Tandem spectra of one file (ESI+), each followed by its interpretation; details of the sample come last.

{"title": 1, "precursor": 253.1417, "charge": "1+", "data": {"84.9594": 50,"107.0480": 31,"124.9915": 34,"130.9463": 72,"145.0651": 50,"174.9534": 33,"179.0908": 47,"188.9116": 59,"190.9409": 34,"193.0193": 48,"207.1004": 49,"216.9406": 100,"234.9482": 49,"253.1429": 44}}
Losses from the precursor: C2H6O to 207.1004. tR 13.6 min.

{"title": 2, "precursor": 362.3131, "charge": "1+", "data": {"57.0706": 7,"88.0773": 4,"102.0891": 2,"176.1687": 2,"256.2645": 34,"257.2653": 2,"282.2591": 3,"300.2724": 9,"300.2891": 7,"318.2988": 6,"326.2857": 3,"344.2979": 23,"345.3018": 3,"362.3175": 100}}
Unassigned. tR 13.8 min.

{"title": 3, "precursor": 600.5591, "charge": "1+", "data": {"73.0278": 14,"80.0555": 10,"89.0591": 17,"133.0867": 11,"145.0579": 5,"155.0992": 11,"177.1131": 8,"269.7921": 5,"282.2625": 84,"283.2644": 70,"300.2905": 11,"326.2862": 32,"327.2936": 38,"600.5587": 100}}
Tentative composition C36H74NO5+. (p = 0.59). tR 13.8 min.
Annotated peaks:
  73.0278 C3H5O2+
  283.2644 C18H35O2+
  300.2905 C18H38NO2+
  326.2862 C23H36N+
  327.2936 C23H37N+•
  600.5587 C36H74NO5+ precursor

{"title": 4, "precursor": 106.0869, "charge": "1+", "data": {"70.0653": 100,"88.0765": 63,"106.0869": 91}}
Likely Diethanolamine, OCCNCCO (C4H11NO2, [M+H]+). Class: Organonitrogen compounds. (p = 0.87). tR 13.7 min.
Structure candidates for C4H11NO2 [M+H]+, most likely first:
  87% Diethanolamine, OCCNCCO
  13% none of these
Annotated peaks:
  70.0653 C4H8N+
  88.0765 C4H10NO+
  106.0869 C4H12NO2+ precursor

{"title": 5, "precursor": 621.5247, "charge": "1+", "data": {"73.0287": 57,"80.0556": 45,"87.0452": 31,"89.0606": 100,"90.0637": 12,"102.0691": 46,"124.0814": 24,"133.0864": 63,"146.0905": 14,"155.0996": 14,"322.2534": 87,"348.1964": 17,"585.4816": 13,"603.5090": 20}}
Unassigned. tR 13.8 min.

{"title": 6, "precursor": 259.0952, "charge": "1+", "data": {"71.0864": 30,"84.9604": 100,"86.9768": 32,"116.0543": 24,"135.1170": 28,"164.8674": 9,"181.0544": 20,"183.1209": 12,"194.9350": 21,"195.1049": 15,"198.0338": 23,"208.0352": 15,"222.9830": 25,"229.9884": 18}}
Unknown. tR 13.7 min.

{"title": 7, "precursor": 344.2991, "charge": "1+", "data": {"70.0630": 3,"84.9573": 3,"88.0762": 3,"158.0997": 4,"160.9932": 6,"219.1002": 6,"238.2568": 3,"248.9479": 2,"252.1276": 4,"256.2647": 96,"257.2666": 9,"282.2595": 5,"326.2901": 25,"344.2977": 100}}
Tentative formulas, best first: C20H42NOS+ 0.51. The first would be C20H41NOS as [M+H]+. Under C20H42NOS+: peaks explained: 326.2901 C20H40NS+, 256.2647 C16H34NO+, 158.0997 C8H16NS+. tR 13.8 min.

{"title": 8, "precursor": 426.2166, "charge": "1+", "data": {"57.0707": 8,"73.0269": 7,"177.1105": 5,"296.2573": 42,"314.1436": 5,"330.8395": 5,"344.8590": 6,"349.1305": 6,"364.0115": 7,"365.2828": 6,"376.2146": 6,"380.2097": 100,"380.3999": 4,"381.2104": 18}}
Losses from the precursor: CH2O2 to 380.2097. tR 13.8 min.

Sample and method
Sample origin: Mus musculus
Mass spectrometer: 6545 Q-TOF LC/MS
Health: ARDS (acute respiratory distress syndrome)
Extract: chloroform-methanol-water (1:3:1)
Latitude and longitude as deposited: 40.00 N, 83.02 W
Material: bronchoalveolar lavage fluid
Treatment: sham
Title: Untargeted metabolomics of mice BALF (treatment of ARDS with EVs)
